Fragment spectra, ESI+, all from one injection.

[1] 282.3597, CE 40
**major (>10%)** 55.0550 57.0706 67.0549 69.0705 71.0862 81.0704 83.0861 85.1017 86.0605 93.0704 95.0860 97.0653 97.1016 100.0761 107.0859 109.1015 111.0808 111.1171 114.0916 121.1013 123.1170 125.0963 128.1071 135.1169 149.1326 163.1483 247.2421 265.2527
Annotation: Small ions: 81.0704 C6H9+, 71.0862 C5H11+, 69.0705 C5H9+, 67.0549 C5H7+, 57.0706 C4H9+, 55.0550 C4H7+. No confident formula. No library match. The spectrum may be mixed. Retention time: 10.0 min.

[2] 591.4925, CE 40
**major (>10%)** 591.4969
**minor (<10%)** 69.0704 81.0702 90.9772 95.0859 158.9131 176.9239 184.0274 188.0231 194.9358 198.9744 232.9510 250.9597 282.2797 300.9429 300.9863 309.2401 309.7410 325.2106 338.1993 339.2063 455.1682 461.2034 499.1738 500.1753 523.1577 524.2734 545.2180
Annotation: Small ions: 95.0859 C7H11+, 81.0702 C6H9+, 69.0704 C5H9+. No confident formula. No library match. Retention time: 10.0 min.

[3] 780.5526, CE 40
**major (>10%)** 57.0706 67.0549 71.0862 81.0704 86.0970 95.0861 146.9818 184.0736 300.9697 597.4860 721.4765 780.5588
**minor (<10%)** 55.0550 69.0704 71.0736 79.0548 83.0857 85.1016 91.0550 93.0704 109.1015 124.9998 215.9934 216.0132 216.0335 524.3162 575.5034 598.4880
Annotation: Small ions: 109.1015 C8H13+, 95.0861 C7H11+, 93.0704 C7H9+, 86.0970 C5H12N+, 85.1016 C6H13+, 83.0857 C6H11+, 81.0704 C6H9+, 79.0548 C6H7+, 71.0862 C5H11+, 69.0704 C5H9+, 67.0549 C5H7+, 57.0706 C4H9+, 55.0550 C4H7+. No confident formula. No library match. Retention time: 10.0 min.

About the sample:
Species: Triticum aestivum
Instrument: Thermo Q Exactive HF-X Orbitrap
Extract: 80% methanol
Strain: Zhoumai 22
Method: positive polarity, C18
Material: grain
Sample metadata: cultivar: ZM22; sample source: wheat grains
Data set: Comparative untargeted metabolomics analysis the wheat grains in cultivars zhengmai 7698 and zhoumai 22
